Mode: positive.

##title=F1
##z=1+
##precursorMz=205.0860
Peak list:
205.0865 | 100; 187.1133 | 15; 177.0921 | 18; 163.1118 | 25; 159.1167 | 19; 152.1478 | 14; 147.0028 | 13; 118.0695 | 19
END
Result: Ion formula probably C12H13O3+. This scan alone may not settle the call. Retention time: 22.3 min.

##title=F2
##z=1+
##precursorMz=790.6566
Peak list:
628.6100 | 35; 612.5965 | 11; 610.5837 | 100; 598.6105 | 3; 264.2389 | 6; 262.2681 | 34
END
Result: Ion formula probably C48H88NO7+. This scan alone may not settle the call. Retention time: 22.4 min.

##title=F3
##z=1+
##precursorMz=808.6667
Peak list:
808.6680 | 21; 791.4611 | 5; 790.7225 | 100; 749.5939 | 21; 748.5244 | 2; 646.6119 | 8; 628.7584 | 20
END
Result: Ion formula probably C48H90NO8+. This scan alone may not settle the call. Much of the strong signal is not assigned to this ion. Retention time: 22.4 min.

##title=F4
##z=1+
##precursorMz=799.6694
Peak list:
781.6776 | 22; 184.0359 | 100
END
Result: Composition C46H92N2O6P+; not identified further. This scan alone may not settle the call. Retention time: 22.5 min.

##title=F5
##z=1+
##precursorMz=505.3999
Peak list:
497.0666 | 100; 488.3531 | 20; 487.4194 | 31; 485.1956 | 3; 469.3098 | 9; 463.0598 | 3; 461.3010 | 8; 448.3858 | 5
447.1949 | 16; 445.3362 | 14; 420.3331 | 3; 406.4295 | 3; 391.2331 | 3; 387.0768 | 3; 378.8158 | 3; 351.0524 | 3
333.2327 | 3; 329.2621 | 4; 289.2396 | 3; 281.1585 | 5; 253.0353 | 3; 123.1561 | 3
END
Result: Ion formula probably C30H53N2O4+. This scan alone may not settle the call. Much of the strong signal is not assigned to this ion. Retention time: 22.6 min.

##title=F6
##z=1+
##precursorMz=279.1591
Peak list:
279.1569 | 6 <C16H23O4+ precursor>; 149.0236 | 100 <C8H5O3+>
END
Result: [M+H]+ of C16H22O4; a weak lead is Dibutyl phthalate, CCCCOC(=O)c1ccccc1C(=O)OCCCC or something close to it. Class: Benzene and substituted derivatives. Estimated probability 0.52. Retention time: 22.6 min.
Chance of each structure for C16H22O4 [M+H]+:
  Dibutyl phthalate, CCCCOC(=O)c1ccccc1C(=O)OCCCC: 52%
  Diisobutyl phthalate, CC(C)COC(=O)c1ccccc1C(=O)OCC(C)C: 7%
  Octyl hydrogen phthalate, CCCCCCCCOC(=O)c1ccccc1C(=O)O: 6%
  something else: 35%

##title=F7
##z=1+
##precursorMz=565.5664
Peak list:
565.5679 | 4 <C36H73N2O2+ precursor>; 327.3378 | 44 <C20H43N2O+>; 310.3110 | 100 <C20H40NO+>; 309.3275 | 27 <C20H41N2+>; 299.3066 | 45 <C18H39N2O+>; 282.2798 | 99 <C18H36NO+>; 281.2961 | 26 <C18H37N2+>
END
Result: Likely N-[2-(hexadecanoylamino)ethyl]octadecanamide, CCCCCCCCCCCCCCCCCC(=O)NCCNC(=O)CCCCCCCCCCCCCCC or a close isomer (C36H72N2O2, [M+H]+). Class: Fatty Acyls. Estimated probability 0.73. Retention time: 22.7 min.
Chance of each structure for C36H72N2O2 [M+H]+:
  N-[2-(hexadecanoylamino)ethyl]octadecanamide, CCCCCCCCCCCCCCCCCC(=O)NCCNC(=O)CCCCCCCCCCCCCCC: 73%
  something else: 27%

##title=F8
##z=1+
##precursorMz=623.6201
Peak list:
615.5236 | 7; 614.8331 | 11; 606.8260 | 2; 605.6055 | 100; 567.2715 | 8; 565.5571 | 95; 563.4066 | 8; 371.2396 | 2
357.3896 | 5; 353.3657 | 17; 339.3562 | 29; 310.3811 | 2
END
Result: Likely inorganic or metal-containing ion. This scan alone may not settle the call. Estimated probability 0.78. Retention time: 22.7 min.

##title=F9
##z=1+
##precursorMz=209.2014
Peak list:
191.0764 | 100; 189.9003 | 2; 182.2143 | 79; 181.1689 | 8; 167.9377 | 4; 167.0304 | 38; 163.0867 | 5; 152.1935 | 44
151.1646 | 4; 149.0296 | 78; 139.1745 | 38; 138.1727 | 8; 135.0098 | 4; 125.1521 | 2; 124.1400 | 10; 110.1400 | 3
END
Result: Composition C13H25N2+; not identified further. This scan alone may not settle the call. Retention time: 22.7 min.

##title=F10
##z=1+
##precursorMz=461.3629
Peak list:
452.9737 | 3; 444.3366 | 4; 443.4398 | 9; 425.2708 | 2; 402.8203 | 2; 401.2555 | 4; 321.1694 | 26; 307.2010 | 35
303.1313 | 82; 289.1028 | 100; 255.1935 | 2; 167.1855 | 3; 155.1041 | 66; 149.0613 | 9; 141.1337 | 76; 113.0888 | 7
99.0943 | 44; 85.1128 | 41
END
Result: Composition C29H49O4+; not identified further. This scan alone may not settle the call. Much of the strong signal is not assigned to this ion. Retention time: 22.8 min.

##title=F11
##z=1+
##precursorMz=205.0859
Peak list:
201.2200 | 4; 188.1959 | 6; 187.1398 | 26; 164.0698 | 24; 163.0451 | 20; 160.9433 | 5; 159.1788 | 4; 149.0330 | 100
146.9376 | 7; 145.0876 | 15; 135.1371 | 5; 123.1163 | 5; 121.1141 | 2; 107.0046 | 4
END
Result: Ion formula probably C12H13O3+. This scan alone may not settle the call. Much of the strong signal is not assigned to this ion. Retention time: 22.8 min.

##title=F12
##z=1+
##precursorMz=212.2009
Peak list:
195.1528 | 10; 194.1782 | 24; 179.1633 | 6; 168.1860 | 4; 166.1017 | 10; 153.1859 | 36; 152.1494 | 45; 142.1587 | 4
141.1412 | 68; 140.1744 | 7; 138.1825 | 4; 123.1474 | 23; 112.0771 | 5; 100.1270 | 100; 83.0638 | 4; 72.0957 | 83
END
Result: Ion formula probably C13H26NO+. Much of the strong signal is not assigned to this ion. Retention time: 22.9 min.

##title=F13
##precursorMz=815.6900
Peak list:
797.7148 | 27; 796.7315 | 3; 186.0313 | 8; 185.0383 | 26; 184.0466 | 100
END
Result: Ion formula probably C47H94N2O6P+. What was isolated is the M+2 isotope of that ion. Retention time: 23.0 min.

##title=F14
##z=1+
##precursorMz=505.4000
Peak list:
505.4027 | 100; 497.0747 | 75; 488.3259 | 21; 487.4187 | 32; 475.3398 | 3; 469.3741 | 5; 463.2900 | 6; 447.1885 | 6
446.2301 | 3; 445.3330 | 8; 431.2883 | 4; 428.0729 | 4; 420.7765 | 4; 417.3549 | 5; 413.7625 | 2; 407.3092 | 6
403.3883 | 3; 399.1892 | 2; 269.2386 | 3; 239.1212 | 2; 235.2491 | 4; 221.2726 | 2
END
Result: Ion formula probably C30H53N2O4+. This scan alone may not settle the call. Retention time: 23.1 min.

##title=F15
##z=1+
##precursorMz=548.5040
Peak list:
219.1748 | 4 <C15H23O+>; 205.1212 | 3; 167.0703 | 11 <C9H11O3+>; 163.1120 | 12 <C11H15O+>; 149.0599 | 83 <C9H9O2+>; 121.0650 | 3; 107.0491 | 100 <C7H7O+>
END
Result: Likely Irganox 1076, CCCCCCCCCCCCCCCCCCOC(=O)CCc1cc(C(C)(C)C)c(O)c(C(C)(C)C)c1 or a close isomer (C35H62O3, [M+NH4]+). Class: Fatty Acyls. Estimated probability 0.81. Retention time: 23.2 min.
Chance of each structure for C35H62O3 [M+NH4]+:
  Irganox 1076, CCCCCCCCCCCCCCCCCCOC(=O)CCc1cc(C(C)(C)C)c(O)c(C(C)(C)C)c1: 81%
  something else: 19%

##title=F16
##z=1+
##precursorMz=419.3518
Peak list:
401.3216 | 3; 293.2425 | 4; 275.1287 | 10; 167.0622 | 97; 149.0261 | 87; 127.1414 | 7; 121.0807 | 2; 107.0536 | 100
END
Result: Ion formula probably C27H47O3+. This scan alone may not settle the call. Much of the strong signal is not assigned to this ion. Retention time: 23.3 min.

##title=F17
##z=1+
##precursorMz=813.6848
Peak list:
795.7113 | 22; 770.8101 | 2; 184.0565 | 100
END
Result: Ion formula probably C47H94N2O6P+. This scan alone may not settle the call. Much of the strong signal is not assigned to this ion. Retention time: 23.3 min.

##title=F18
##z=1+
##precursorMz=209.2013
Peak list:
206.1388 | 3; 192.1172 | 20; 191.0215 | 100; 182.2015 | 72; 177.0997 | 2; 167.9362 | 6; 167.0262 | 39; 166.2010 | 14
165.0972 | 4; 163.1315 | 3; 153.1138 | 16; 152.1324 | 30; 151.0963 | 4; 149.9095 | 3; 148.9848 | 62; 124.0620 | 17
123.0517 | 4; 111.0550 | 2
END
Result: Composition C13H25N2+; not identified further. This scan alone may not settle the call. Retention time: 23.4 min.

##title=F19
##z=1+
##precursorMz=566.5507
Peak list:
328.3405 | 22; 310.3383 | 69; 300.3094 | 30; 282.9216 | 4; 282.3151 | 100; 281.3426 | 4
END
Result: Composition C36H72NO3+; not identified further. This scan alone may not settle the call. Much of the strong signal is not assigned to this ion. Retention time: 23.4 min.

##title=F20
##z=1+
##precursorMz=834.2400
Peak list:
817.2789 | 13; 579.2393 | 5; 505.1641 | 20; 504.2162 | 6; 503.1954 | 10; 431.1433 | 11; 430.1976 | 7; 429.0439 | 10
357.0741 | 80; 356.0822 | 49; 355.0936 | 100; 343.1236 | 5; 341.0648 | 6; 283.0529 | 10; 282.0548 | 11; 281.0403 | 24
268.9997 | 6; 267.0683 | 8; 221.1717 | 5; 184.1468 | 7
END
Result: Likely siloxane background ion. This scan alone may not settle the call. Estimated probability 0.93. Retention time: 23.5 min.

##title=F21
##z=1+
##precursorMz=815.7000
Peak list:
799.7248 | 3; 798.6601 | 4; 797.7201 | 14; 796.7603 | 3; 755.5649 | 2; 184.0380 | 100 <C4H11NO5P+>
END
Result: Probably SM 42:1;O2, C47H95N2O6P, as [M+H]+. This scan alone may not settle the call. Estimated probability 0.75. Retention time: 23.5 min.

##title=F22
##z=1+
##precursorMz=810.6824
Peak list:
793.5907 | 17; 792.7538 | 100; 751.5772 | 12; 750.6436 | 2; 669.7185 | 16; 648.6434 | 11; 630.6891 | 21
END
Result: Ion formula probably C48H92NO8+. Much of the strong signal is not assigned to this ion. Retention time: 23.5 min.

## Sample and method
Mass spectrometer: LTQ Velos ETD
Sample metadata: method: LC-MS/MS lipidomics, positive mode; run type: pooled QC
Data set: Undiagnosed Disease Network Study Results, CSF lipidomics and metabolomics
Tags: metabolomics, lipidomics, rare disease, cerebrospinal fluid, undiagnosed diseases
